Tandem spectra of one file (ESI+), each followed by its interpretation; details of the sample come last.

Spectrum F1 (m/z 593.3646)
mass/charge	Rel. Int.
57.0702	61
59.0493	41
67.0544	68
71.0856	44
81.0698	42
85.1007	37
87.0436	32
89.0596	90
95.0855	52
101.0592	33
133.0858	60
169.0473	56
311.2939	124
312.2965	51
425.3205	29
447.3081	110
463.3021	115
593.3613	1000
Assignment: Neutral losses: C6H10O4 to 447.3081. Low-mass fragments fit 133.0858 C6H13O3+, 101.0592 C5H9O2+, 95.0855 C7H11+, 89.0596 C4H9O2+, 87.0436 C4H7O2+, 85.1007 C6H13+, 81.0698 C6H9+, 71.0856 C5H11+, 67.0544 C5H7+, 59.0493 C3H7O+, 57.0702 C4H9+. Formula: undetermined. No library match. Retention 519 s.

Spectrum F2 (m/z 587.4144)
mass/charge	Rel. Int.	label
57.0703	27	C4H9+
59.0493	25	C3H7O+
67.0543	20	C5H7+
71.0855	26	C5H11+
81.0697	16	C6H9+
83.0855	15	C6H11+
89.0595	14	C4H9O2+
95.0854	19	C7H11+
103.0388	15	C4H7O3+
185.0807	31	C9H13O4+
311.2944	58	C20H39O2+
312.2975	13
313.2729	24	C19H37O3+
425.3258	47
441.3199	20
529.4067	114	C28H58NaO7+ loss of C2H2O2
530.4110	16
587.4120	1000	precursor
Assignment: Ion formula probably C30H60NaO9+. This ion alone may not settle the call. Confidence 0.53. Retention 520 s.

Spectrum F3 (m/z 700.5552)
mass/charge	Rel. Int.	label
57.0701	253	C4H9+
59.0494	48	C3H7O+
69.0699	39
71.0855	290	C5H11+
73.0648	81	C4H9O+
83.0854	58	C6H11+
85.1011	204	C6H13+
87.0440	95	C4H7O2+
89.0596	1000	C4H9O2+
97.1012	77	C7H13+
111.1168	42	C8H15+
117.0909	89	C6H13O2+
130.0862	92
133.0858	575	C6H13O3+
177.1120	217	C8H17O4+
221.1382	41	C10H21O5+
313.3097	58	C20H41O2+
683.5301	60	C36H75O11+ loss of NH3
Assignment: Tentatively CCCCCCCCCCCCCCCCOCCOCCOCCOCCOCCOCCOCCOCCOCCOCCO or a related isomer (C36H74O11, [M+NH4]+). Confidence 0.52. Retention 520 s.
Chance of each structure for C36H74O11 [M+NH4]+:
CCCCCCCCCCCCCCCCOCCOCCOCCOCCOCCOCCOCCOCCOCCOCCO (40%)
other (60%)

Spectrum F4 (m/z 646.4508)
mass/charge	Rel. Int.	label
57.0701	219	C4H9+
71.0856	175	C5H11+
83.0854	315	C6H11+
89.0596	170
95.0855	182	C7H11+
97.1011	243	C7H13+
111.0440	211	C6H7O2+
125.0960	292	C8H13O+
175.0964	201	C8H15O4+
185.0807	427	C9H13O4+
189.1120	342	C9H17O4+
213.1119	726	C11H17O4+
227.1275	1000	C12H19O4+
355.1746	182	C18H27O7+
373.1852	357	C18H29O8+
441.3206	246	C25H45O6+
483.3676	952	C28H51O6+
611.4147	189	C34H59O9+ loss of H2O + NH3
Assignment: Ion formula probably C34H64NO10+. Retention 520 s.

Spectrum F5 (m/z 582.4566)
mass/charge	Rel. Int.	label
57.0701	320	C4H9+
59.0493	175	C3H7O+
71.0855	354	C5H11+
73.0647	81	C4H9O+
85.1011	262	C6H13+
87.0440	316	C4H7O2+
89.0596	527	C4H9O2+
97.1011	95	C7H13+
103.0389	1000	C4H7O3+
103.0752	227	C5H11O2+
131.0704	83	C6H11O3+
133.0860	237	C6H13O3+
147.0651	108	C6H11O4+
177.1122	86	C8H17O4+
255.2319	97	C16H31O2+
283.2635	100	C18H35O2+
311.2945	134	C20H39O2+
313.3086	82
Assignment: Tentatively CCCCCCCCCCCCCCCCOCCOCCOCCOCCOCCOCCOCC(=O)O or a related isomer (C30H60O9, [M+NH4]+). Class: Carboxylic acids and derivatives. Confidence 0.61. Retention 521 s.
Chance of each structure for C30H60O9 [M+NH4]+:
CCCCCCCCCCCCCCCCOCCOCCOCCOCCOCCOCCOCC(=O)O (61%)
other (39%)

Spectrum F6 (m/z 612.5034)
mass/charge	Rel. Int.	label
57.0701	257	C4H9+
69.0699	40
71.0855	281	C5H11+
73.0648	78	C4H9O+
83.0854	55	C6H11+
85.1011	196	C6H13+
87.0440	56	C4H7O2+
89.0596	1000
97.1011	77	C7H13+
111.1167	39
117.0909	66	C6H13O2+
130.0862	73
133.0858	544
177.1120	204
221.1382	35
313.3097	66	C20H41O2+
371.2273	63	C16H35O9+
595.4775	120	C32H67O9+ loss of NH3
Assignment: Tentatively CCCCCCCCCCCCOCCOCCOCCOCCOCCOCCOCCOCCOCCCC or a related isomer (C32H66O9, [M+NH4]+). Class: Organooxygen compounds. Confidence 0.63. Retention 522 s.
Chance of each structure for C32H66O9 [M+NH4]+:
CCCCCCCCCCCCOCCOCCOCCOCCOCCOCCOCCOCCOCCCC (63%)
CCCCCCCCCCCCCCCCOCCOCCOCCOCCOCCOCCOCCOCCO (4%)
other (33%)

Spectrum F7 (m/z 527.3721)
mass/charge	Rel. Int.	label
57.0702	399	C4H9+
71.0855	385	C5H11+
81.0699	264	C6H9+
89.0596	792
95.0854	828	C7H11+
105.0698	265	C8H9+
109.1012	362	C8H13+
133.0860	392
133.1009	1000	C10H13+
151.1117	471	C10H15O+
175.1479	437	C13H19+
187.1480	569	C14H19+
189.1638	214	C14H21+
201.1645	371	C15H21+
269.2259	318	C20H29+
311.2939	560	C20H39O2+
449.3410	207	C31H45O2+ loss of C2H6O3
467.3515	438	C31H47O3+ loss of C2H4O2
Assignment: Composition C33H51O5+; not identified further. Class: Prenol lipids. A better scan would help confirm this. Confidence 0.93. Retention 524 s.

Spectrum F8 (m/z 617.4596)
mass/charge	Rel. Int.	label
57.0701	20	C4H9+
71.0856	19	C5H11+
81.0700	14	C6H9+
83.0857	11	C6H11+
85.1012	11	C6H13+
87.0440	10	C4H7O2+
89.0597	31
95.0853	19	C7H11+
97.1012	11	C7H13+
109.1012	12	C8H13+
133.0855	16
213.1123	10	C11H17O4+
317.1721	33
319.1886	13
455.3322	16
469.3514	20
497.3835	15	C29H53O6+
617.4588	1000	precursor
Assignment: Ion formula probably C32H66NaO9+. Confidence 0.57. Retention 524 s.
Chance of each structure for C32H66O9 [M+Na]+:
CCCCCCCCCCCCCCCCOCCOCCOCCOCCOCCOCCOCCOCCO (14%)
other (86%)

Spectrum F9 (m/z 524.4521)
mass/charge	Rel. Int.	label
57.0701	243	C4H9+
69.0699	33
71.0855	281	C5H11+
73.0648	50	C4H9O+
83.0855	44	C6H11+
85.1011	201	C6H13+
89.0596	1000
97.1012	63	C7H13+
130.0863	75
133.0858	524
177.1120	176
283.1749	152	C12H27O7+
283.2625	37
313.3094	59
507.4254	208	C28H59O7+ loss of NH3
508.4301	32
Assignment: Tentatively CCCCCCCCCCCCCCCCOCCOCCOCCOCCOCCOCCO or a related isomer (C28H58O7, [M+NH4]+). Confidence 0.64. Retention 525 s.
Chance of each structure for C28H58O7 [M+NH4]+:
CCCCCCCCCCCCCCCCOCCOCCOCCOCCOCCOCCO (64%)
other (36%)

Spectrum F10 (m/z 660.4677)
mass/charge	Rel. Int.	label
69.0699	137	C5H9+
83.0854	400	C6H11+
97.1011	149	C7H13+
111.0804	247	C7H11O+
125.0959	178	C8H13O+
143.0701	206	C7H11O3+
157.0857	161	C8H13O3+
175.0963	497	C8H15O4+
189.1120	203	C9H17O4+
199.0963	236	C10H15O4+
213.1119	1000	C11H17O4+
227.1275	625	C12H19O4+
369.1903	500
387.2009	504	C19H31O8+
455.3356	142	C26H47O6+
469.3520	396	C27H49O6+
483.3673	189	C28H51O6+
625.4300	387	C35H61O9+ loss of H2O + NH3
Assignment: Ion formula probably C35H66NO10+. Retention 526 s.

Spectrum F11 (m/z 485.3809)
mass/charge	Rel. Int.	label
57.0702	7	C4H9+
59.0494	8	C3H7O+
71.0857	7	C5H11+
81.0698	6	C6H9+
83.0854	5	C6H11+
97.1013	5	C7H13+
171.0284	5
485.3814	1000	precursor
Assignment: Tentatively 2-[2-[2-[2-(2-hexadecoxyethoxy)ethoxy]ethoxy]ethoxy]ethanol, CCCCCCCCCCCCCCCCOCCOCCOCCOCCOCCO or a related isomer (C26H54O6, [M+Na]+). This ion alone may not settle the call. Confidence 0.51. Retention 528 s.

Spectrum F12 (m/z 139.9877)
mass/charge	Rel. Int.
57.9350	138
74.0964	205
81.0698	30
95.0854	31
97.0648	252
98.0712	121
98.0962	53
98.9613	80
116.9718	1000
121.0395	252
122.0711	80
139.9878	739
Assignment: Reads as inorganic or metal-containing ion. A better scan would help confirm this. Confidence 0.78. Retention 529 s.

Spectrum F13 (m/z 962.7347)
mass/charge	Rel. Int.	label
71.0855	44	C5H11+
87.0439	47	C4H7O2+
89.0596	121	C4H9O2+
97.1012	40
100.0756	55
101.0961	112	C6H13O+
115.0751	45	C6H11O2+
115.1116	749	C7H15O+
117.0908	380	C6H13O2+
133.0860	62	C6H13O3+
156.1380	72	C9H18NO+
173.1534	1000	C10H21O2+
174.1567	54
175.1326	81	C9H19O3+
231.1952	125	C13H27O3+
233.1743	35
283.2631	48	C18H35O2+
311.2939	281	C20H39O2+
Assignment: Ion formula probably C49H104NO16+. Confidence 0.50. Retention 531 s.
Chance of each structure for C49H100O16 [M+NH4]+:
CCCCOCC(C)OCC(C)OCC(C)OCC(C)OCC(C)OCC(C)OCC(C)OCC(C)OCC(C)OCC(C)OCC(C)OCC(C)OCC(C)OCC(C)OCC(C)O (in silico) (13%)
other (87%)

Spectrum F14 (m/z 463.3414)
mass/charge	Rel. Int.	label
55.0544	58	C4H7+
57.0701	206	C4H9+
69.0699	181	C5H9+
71.0855	251	C5H11+
81.0700	48	C6H9+
83.0855	161	C6H11+
85.1011	126	C6H13+
89.0596	231
95.0854	54	C7H11+
97.1011	165	C7H13+
111.1169	45	C8H15+
123.0804	54	C8H11O+
133.0858	128
149.0232	1000	C8H5O3+
150.0266	62
239.1501	41
383.3119	75
463.3419	668	precursor
Assignment: Ion formula probably C28H47O5+. This spectrum alone may not be enough to confirm it. Confidence 0.55. Retention 532 s.

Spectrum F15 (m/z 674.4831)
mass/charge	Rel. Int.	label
57.0701	122	C4H9+
71.0856	109	C5H11+
83.0854	497	C6H11+
95.0854	147	C7H11+
97.1011	292	C7H13+
111.0803	280	C7H11O+
125.0959	461	C8H13O+
157.0858	181	C8H13O3+
175.0963	562	C8H15O4+
189.1120	591	C9H17O4+
213.1118	1000	C11H17O4+
227.1275	993	C12H19O4+
383.2057	838
384.2090	109
401.2165	653	C20H33O8+
469.3518	354	C27H49O6+
483.3675	416	C28H51O6+
639.4450	429	C36H63O9+ loss of H2O + NH3
Assignment: Ion formula probably C36H68NO10+. Retention 534 s.

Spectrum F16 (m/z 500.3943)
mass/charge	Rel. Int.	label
57.0701	46	C4H9+
81.0698	328	C6H9+
99.0439	46	C5H7O2+
101.0596	130	C5H9O2+
109.1012	45	C8H13+
129.0544	85	C6H9O3+
149.0960	116	C10H13O+
163.1114	109	C11H15O+
167.1065	344	C10H15O2+
181.1222	66	C11H17O2+
191.1064	199	C12H15O2+
209.1169	670	C12H17O3+
210.1203	48
227.1272	126	C12H19O4+
459.3228	1000
460.3267	176
465.3572	195	C28H49O5+ loss of H2O + NH3
483.3665	56	C28H51O6+ loss of NH3
Assignment: C28H54NO6+; most likely C28H50O6 as [M+NH4]+. No structure assigned. Confidence 0.92. Retention 534 s.

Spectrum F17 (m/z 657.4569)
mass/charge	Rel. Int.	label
57.0701	272	C4H9+
59.0494	262	C3H7O+
83.0854	691	C6H11+
89.0596	307
95.0855	259	C7H11+
97.1011	408	C7H13+
111.0804	405	C7H11O+
125.0960	567	C8H13O+
175.0964	646	C8H15O4+
189.1120	621	C9H17O4+
213.1120	1000	C11H17O4+
227.1275	924	C12H19O4+
383.2059	857	C20H31O7+
401.2164	571	C20H33O8+
469.3521	374	C27H49O6+
483.3672	417	C28H51O6+
639.4443	406	C36H63O9+ loss of H2O
657.4616	291	precursor
Assignment: Ion formula probably C36H65O10+. Retention 535 s.

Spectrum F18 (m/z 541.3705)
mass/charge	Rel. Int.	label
57.0701	25	C4H9+
59.0494	25	C3H7O+
59.0606	15
71.0855	24	C5H11+
73.0648	9	C4H9O+
81.0698	8	C6H9+
85.1013	19	C6H13+
87.0440	12	C4H7O2+
89.0596	37
117.0907	17	C6H13O2+
133.0861	22
231.0836	34	C8H16NaO6+
275.1100	149	C10H20NaO7+
276.1138	9
321.2386	9
409.0928	10
483.3661	24
541.3710	1000	precursor
Assignment: Likely CCCCCCCCCCCCCCCCCC(=O)OCCOCCOCCOCCOCC(=O)O or a close isomer (C28H54O8, [M+Na]+). Confidence 0.73. Retention 536 s.
Chance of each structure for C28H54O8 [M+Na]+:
CCCCCCCCCCCCCCCCCC(=O)OCCOCCOCCOCCOCC(=O)O (73%)
other (27%)

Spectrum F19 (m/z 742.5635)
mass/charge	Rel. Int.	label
55.0545	44	C4H7+
59.0494	50	C3H7O+
73.0648	40	C4H9O+
89.0596	183	C4H9O2+
133.0858	121	C6H13O3+
177.1122	32
311.2941	1000	C20H39O2+
312.2976	137
Assignment: Tentatively CCCCCCCCCCCCCCCCCC(=O)OCCOCCOCCOCCOCCOCCOCCOCCOCCOCCO or a related isomer (C38H76O12, [M+NH4]+). Class: Fatty Acyls. Confidence 0.67. Retention 536 s.
Chance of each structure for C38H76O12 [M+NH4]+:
CCCCCCCCCCCCCCCCCC(=O)OCCOCCOCCOCCOCCOCCOCCOCCOCCOCCO (67%)
other (33%)

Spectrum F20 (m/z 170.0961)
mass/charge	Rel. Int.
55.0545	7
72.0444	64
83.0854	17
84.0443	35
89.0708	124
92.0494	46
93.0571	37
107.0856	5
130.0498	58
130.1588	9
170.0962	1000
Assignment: Composition C12H12N+; not identified further. Possibly formed in the source. Retention 538 s.

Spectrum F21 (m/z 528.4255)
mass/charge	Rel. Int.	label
57.0701	122	C4H9+
71.0856	140	C5H11+
81.0699	243	C6H9+
89.0595	167
91.0541	99	C7H7+
95.0852	179	C7H11+
105.0698	99	C8H9+
109.1009	117	C8H13+
133.1011	1000	C10H13+
134.1044	348
147.0414	98
189.1633	121	C14H21+
191.1067	97	C12H15O2+
191.1793	407	C14H23+
201.1638	147	C15H21+
209.1168	287	C12H17O3+
465.3581	312	C28H49O5+ loss of C2H9NO
528.4302	197	precursor
Assignment: C30H58NO6+; most likely C30H54O6 as [M+NH4]+. No structure assigned. Confidence 0.74. Retention 538 s.

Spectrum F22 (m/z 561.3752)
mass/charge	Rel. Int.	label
57.0337	18	C3H5O+
57.0703	41	C4H9+
59.0493	29	C3H7O+
71.0855	35	C5H11+
81.0698	11	C6H9+
85.1009	22	C6H13+
87.0438	10	C4H7O2+
89.0595	53
95.0851	23	C7H11+
117.0905	10	C6H13O2+
133.0856	17
227.1281	17	C12H19O4+
233.1144	22	C12H18NaO3+
235.1307	10	C12H20NaO3+
249.1096	115	C12H18NaO4+
305.1376	39	C17H21O5+
355.2847	11	C21H39O4+
561.3743	1000	precursor
Assignment: C31H54NaO7+; most likely C31H54O7 as [M+Na]+. No structure assigned. Class: Glycerolipids. This ion alone may not settle the call. Confidence 0.90. Retention 538 s.

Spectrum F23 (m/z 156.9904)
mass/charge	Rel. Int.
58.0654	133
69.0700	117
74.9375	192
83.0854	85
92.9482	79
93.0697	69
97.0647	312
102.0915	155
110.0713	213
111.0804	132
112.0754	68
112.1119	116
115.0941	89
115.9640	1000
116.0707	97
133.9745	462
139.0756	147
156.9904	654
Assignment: Formula: undetermined. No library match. Retention 539 s.

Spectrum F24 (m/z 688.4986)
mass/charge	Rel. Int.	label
57.0701	91	C4H9+
71.0855	80	C5H11+
83.0854	121	C6H11+
89.0597	85
97.1011	322	C7H13+
107.0854	90	C8H11+
125.0960	500	C8H13O+
153.0909	78	C9H13O2+
171.1013	105	C9H15O3+
189.1120	605	C9H17O4+
227.1275	1000	C12H19O4+
228.1308	88
245.1381	80	C12H21O5+
397.2215	471
415.2324	269	C21H35O8+
483.3674	451	C28H51O6+
484.3711	86
653.4616	242	C37H65O9+ loss of H2O + NH3
Assignment: Ion formula probably C37H70NO10+. Retention 541 s.

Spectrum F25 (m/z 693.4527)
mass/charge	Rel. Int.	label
57.0701	18	C4H9+
59.0493	21	C3H7O+
71.0855	19	C5H11+
83.0854	18	C6H11+
95.0854	13	C7H11+
97.1011	42	C7H13+
107.0855	12	C8H11+
125.0959	59	C8H13O+
189.1119	47	C9H17O4+
211.0938	166	C9H16NaO4+
227.1274	81	C12H19O4+
249.1095	18	C12H18NaO4+
437.2139	104	C21H34NaO8+
438.2175	14
483.3678	21	C28H51O6+
505.3493	182	C28H50NaO6+
506.3528	33
693.4530	1000	precursor
Assignment: Ion formula probably C37H66NaO10+. Retention 542 s.

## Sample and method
Source given for the study: built environment
Acquired on: Q Exactive
Preparation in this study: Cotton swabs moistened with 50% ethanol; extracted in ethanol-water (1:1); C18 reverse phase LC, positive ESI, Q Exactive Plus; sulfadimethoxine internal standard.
Surface location: stair_handrail
Setting: research building
Material: wood surface swab
Method: C18 positive ESI Q Exactive Plus
Extract: 50% ethanol
Project: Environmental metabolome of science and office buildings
